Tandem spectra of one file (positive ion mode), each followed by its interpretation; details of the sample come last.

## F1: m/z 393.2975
85.101 : 3 C6H13+ | 86.068 : 3 | 89.060 : 26 | 90.063 : 7 | 109.101 : 3 C8H13+ | 133.086 : 8 | 151.097 : 18 C6H15O4+ | 152.101 : 3 | 376.352 : 6 | 393.297 : 100 C22H42NaO4+ (precursor)
Annotation?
Ion formula probably C22H42NaO4+. Confidence 0.72. Retention 717 s.

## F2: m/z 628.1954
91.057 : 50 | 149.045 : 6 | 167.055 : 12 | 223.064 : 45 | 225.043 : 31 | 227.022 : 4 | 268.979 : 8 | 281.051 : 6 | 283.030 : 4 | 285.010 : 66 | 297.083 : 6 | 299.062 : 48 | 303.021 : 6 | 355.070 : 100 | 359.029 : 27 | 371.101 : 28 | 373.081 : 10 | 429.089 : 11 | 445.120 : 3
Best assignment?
Reads as siloxane background ion. Confidence 0.95. Retention 693 s.

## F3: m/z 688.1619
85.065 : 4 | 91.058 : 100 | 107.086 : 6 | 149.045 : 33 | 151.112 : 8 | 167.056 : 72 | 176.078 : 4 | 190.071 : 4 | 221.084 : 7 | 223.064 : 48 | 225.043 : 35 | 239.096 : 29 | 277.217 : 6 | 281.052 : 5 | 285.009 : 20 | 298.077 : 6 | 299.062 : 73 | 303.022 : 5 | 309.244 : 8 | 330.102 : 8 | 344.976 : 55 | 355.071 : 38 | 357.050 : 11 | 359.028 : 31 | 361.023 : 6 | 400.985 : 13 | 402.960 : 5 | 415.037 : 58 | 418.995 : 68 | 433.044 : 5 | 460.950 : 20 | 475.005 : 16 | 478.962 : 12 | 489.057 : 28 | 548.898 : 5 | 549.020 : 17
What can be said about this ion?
Reads as siloxane background ion. Confidence 0.95. Retention 699 s.

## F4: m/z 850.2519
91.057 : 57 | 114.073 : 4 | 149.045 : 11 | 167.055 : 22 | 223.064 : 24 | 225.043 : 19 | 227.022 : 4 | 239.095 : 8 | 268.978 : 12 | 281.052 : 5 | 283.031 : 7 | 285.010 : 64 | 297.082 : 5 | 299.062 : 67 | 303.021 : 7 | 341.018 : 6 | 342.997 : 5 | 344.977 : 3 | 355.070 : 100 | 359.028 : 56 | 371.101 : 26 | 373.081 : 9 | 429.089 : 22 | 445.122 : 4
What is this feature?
Reads as siloxane background ion. Confidence 0.95. Retention 702 s.

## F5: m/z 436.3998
83.086 : 4 | 85.101 : 20 C6H13+ | 89.060 : 100 | 97.101 : 4 C7H13+ | 99.117 : 4 C7H15+ | 107.070 : 4 C4H11O3+ | 133.086 : 39 | 151.096 : 4 C6H15O4+ | 177.112 : 11 | 195.123 : 35 C8H19O5+ | 395.301 : 4 | 419.374 : 29 C24H51O5+ (NH3 lost) | 436.393 : 6
Identity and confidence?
[M+NH4]+ of C24H50O5; probably 2-[2-[2-(2-hexadecoxyethoxy)ethoxy]ethoxy]ethanol, CCCCCCCCCCCCCCCCOCCOCCOCCOCCO or a near isomer. Likely class: Organooxygen compounds. Confidence 0.72. Retention 715 s.
Chance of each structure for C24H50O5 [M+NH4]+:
  2-[2-[2-(2-hexadecoxyethoxy)ethoxy]ethoxy]ethanol, CCCCCCCCCCCCCCCCOCCOCCOCCOCCO 72%
  other 28%

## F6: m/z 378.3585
85.101 : 13 C6H13+ | 87.044 : 8 C4H7O2+ | 89.060 : 89 | 93.070 : 4 | 107.070 : 6 C4H11O3+ | 129.018 : 4 | 133.086 : 13 | 151.097 : 100 C6H15O4+ | 185.080 : 6
Identity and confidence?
Tentatively 2-[2-(2-pentadecoxyethoxy)ethoxy]ethanol, CCCCCCCCCCCCCCCOCCOCCOCCO or a related isomer (C21H44O4, [M+NH4]+). Likely class: Organooxygen compounds. Confidence 0.65. Retention 695 s.
Chance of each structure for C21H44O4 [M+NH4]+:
  2-[2-(2-pentadecoxyethoxy)ethoxy]ethanol, CCCCCCCCCCCCCCCOCCOCCOCCO 65%
  other 35%

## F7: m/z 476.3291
235.052 : 25 C12H12O3P+ | 291.115 : 46 C16H20O3P+ | 347.177 : 100 C20H28O3P+ | 403.240 : 44 C24H36O3P+ (C4H11N lost) | 459.302 : 19 C28H44O3P+ (NH3 lost)
Identity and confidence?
Tentatively bis(2,4-ditert-butylphenyl) hydrogen phosphite, CC(C)(C)c1ccc(OP(O)Oc2ccc(C(C)(C)C)cc2C(C)(C)C)c(C(C)(C)C)c1 (C28H43O3P, [M+NH4]+). Likely class: Benzene and substituted derivatives. Confidence 0.57. Retention 718 s.
Chance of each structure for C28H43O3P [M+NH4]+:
  bis(2,4-ditert-butylphenyl) hydrogen phosphite, CC(C)(C)c1ccc(OP(O)Oc2ccc(C(C)(C)C)cc2C(C)(C)C)c(C(C)(C)C)c1 57%
  other 43%

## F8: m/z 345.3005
81.070 : 5 C6H9+ | 89.060 : 3 | 95.086 : 10 C7H11+ | 97.101 : 3 | 103.039 : 39 C4H7O3+ | 109.102 : 3 | 121.050 : 21 C4H9O4+ | 131.107 : 4 | 213.185 : 11 C13H25O2+ | 227.201 : 100 C14H27O2+ | 255.232 : 20 C16H31O2+ (C4H10O2 lost)
What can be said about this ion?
Tentatively 2-(2-butoxyethoxy)ethyl dodecanoate, CCCCCCCCCCCC(=O)OCCOCCOCCCC or a related isomer (C20H40O4, [M+H]+). Likely class: Fatty Acyls. Confidence 0.53. Retention 697 s.
Chance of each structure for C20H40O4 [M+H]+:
  2-(2-butoxyethoxy)ethyl dodecanoate, CCCCCCCCCCCC(=O)OCCOCCOCCCC 53%
  other 47%

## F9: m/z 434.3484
81.070 : 11 C6H9+ | 83.086 : 4 | 93.070 : 8 C7H9+ | 95.086 : 10 C7H11+ | 99.117 : 6 C7H15+ | 107.086 : 6 C8H11+ | 109.101 : 13 C8H13+ | 111.081 : 5 C7H11O+ | 111.117 : 100 C8H15+ | 113.096 : 6 C7H13O+ | 121.101 : 10 C9H13+ | 123.117 : 8 C9H15+ | 124.120 : 5 | 125.096 : 5 C8H13O+ | 127.112 : 10 C8H15O+ | 129.127 : 9 C8H17O+ | 135.117 : 5 C10H15+ | 139.112 : 16 C9H15O+ | 171.138 : 5 C10H19O2+ | 199.112 : 6 C14H15O+ | 199.170 : 22 C12H23O2+ | 201.148 : 65 C11H21O3+ | 209.133 : 5 C16H17+ | 276.911 : 5
Best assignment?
Ion formula probably C23H48NO6+. Retention 691 s.

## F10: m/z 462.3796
81.070 : 34 C6H9+ | 83.086 : 11 C6H11+ | 85.065 : 14 C5H9O+ | 91.054 : 8 C7H7+ | 93.070 : 13 C7H9+ | 95.086 : 35 C7H11+ | 97.064 : 8 C6H9O+ | 97.101 : 19 C7H13+ | 99.081 : 6 C6H11O+ | 107.086 : 12 C8H11+ | 109.101 : 23 C8H13+ | 111.081 : 7 C7H11O+ | 111.117 : 18 C8H15+ | 115.075 : 33 C6H11O2+ | 115.112 : 31 C7H15O+ | 119.086 : 12 C9H11+ | 120.081 : 6 | 121.101 : 9 C9H13+ | 123.117 : 22 C9H15+ | 125.096 : 7 C8H13O+ | 133.101 : 17 C10H13+ | 137.097 : 6 C9H13O+ | 137.133 : 6 C10H17+ | 147.117 : 9 C11H15+ | 149.132 : 7 C11H17+ | 151.112 : 6 C10H15O+ | 153.091 : 6 C9H13O2+ | 179.180 : 16 C13H23+ | 189.148 : 84 C10H21O3+ | 189.164 : 45 C14H21+ | 197.190 : 69 C13H25O+ | 199.170 : 11 C12H23O2+ | 207.175 : 68 C14H23O+ | 225.185 : 100 C14H25O2+ | 239.200 : 8 C15H27O2+ | 257.211 : 16 C15H29O3+
Identity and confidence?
Ion formula probably C25H52NO6+. This scan alone may not settle the call. Confidence 0.69. Retention 703 s.

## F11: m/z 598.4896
83.086 : 6 C6H11+ | 85.101 : 19 C6H13+ | 87.044 : 5 C4H7O2+ | 89.060 : 100 | 95.086 : 4 | 97.101 : 6 C7H13+ | 107.070 : 3 | 111.117 : 6 C8H15+ | 117.091 : 7 C6H13O2+ | 133.086 : 59 | 177.112 : 18 | 221.138 : 3 | 299.296 : 4 C19H39O2+ | 371.227 : 3 | 581.461 : 9 C31H65O9+ (NH3 lost)
What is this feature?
Tentatively CCCCCCCCCCCCCCCOCCOCCOCCOCCOCCOCCOCCOCCO or a related isomer (C31H64O9, [M+NH4]+). Likely class: Organooxygen compounds. Confidence 0.67. Retention 695 s.
Chance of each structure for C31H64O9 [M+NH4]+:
  CCCCCCCCCCCCCCCOCCOCCOCCOCCOCCOCCOCCOCCO 67%
  other 33%

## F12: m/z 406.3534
80.116 : 4 | 81.070 : 10 C6H9+ | 83.086 : 10 C6H11+ | 85.101 : 6 C6H13+ | 87.044 : 18 C4H7O2+ | 89.060 : 9 | 91.054 : 24 C7H7+ | 95.086 : 14 C7H11+ | 97.101 : 5 C7H13+ | 107.071 : 4 C4H11O3+ | 107.086 : 5 C8H11+ | 109.101 : 12 C8H13+ | 111.081 : 5 C7H11O+ | 111.117 : 49 C8H15+ | 115.075 : 11 C6H11O2+ | 115.112 : 12 C7H15O+ | 123.117 : 14 C9H15+ | 131.071 : 7 C6H11O3+ | 131.107 : 10 C7H15O2+ | 133.087 : 6 | 133.100 : 5 C10H13+ | 143.107 : 100 C8H15O2+ | 145.122 : 4 C8H17O2+ | 157.122 : 17 C9H17O2+ | 171.138 : 54 C10H19O2+ | 173.135 : 5 | 173.153 : 8 C10H21O2+ | 181.159 : 7 C12H21O+ | 187.133 : 7 C10H19O3+ | 191.164 : 5 C10H23O3+ | 199.169 : 22 C12H23O2+ | 227.201 : 11 | 241.217 : 9 | 283.264 : 67 | 332.055 : 5 | 368.412 : 5
Annotation?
Ion formula probably C22H48NO5+. This scan alone may not settle the call. Confidence 0.76. Retention 690 s.
Chance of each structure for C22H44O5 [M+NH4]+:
  2-[2-(2-butoxyethoxy)ethoxy]ethyl dodecanoate, CCCCCCCCCCCC(=O)OCCOCCOCCOCCCC 6%
  2-(2-hydroxyethoxy)ethyl 12-hydroxyoctadecanoate, CCCCCCC(O)CCCCCCCCCCC(=O)OCCOCCO 4%
  other 90%

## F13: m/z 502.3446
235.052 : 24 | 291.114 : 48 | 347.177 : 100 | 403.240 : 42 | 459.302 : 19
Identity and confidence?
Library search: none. Formula candidates: C30H49NO3P+ 0.22. Retention 717 s.

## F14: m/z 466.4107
81.070 : 5 C6H9+ | 85.101 : 14 C6H13+ | 87.044 : 4 C4H7O2+ | 89.060 : 100 | 91.054 : 4 C7H7+ | 95.086 : 5 C7H11+ | 105.033 : 6 C7H5O+ | 107.070 : 3 | 107.086 : 6 C8H11+ | 109.101 : 6 C8H13+ | 111.117 : 6 C8H15+ | 119.086 : 4 C9H11+ | 121.101 : 4 C9H13+ | 133.086 : 71 | 135.081 : 3 | 135.117 : 4 C10H15+ | 151.097 : 5 C6H15O4+ | 177.113 : 9 | 233.155 : 4 | 239.149 : 62 C10H23O6+ | 287.201 : 5 | 449.384 : 6 C25H53O6+ (NH3 lost)
What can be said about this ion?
Tentatively CCCCCCCCCCCCCCCOCCOCCOCCOCCOCCO or a related isomer (C25H52O6, [M+NH4]+). Likely class: Organooxygen compounds. Confidence 0.51. Retention 694 s.
Chance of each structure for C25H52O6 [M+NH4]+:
  CCCCCCCCCCCCCCCOCCOCCOCCOCCOCCO 51%
  other 49%

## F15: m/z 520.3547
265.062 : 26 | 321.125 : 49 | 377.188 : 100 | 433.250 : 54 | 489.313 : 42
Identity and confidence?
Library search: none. Formula candidates: C30H51NO4P+ 0.16. Precursor loses CH5N to 489.313. Retention 718 s.

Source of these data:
Source given for the study: environmental samples
Acquired on: Q Exactive
Preparation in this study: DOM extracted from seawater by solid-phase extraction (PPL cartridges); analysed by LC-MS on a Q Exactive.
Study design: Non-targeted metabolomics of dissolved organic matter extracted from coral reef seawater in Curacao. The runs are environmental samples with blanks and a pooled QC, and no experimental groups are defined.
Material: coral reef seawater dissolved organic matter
Setting: coral reef
Method: Q Exactive LC-MS
Extract: solid-phase extraction (PPL)
Dataset: DOM - Curacao Coral Reef
MassIVE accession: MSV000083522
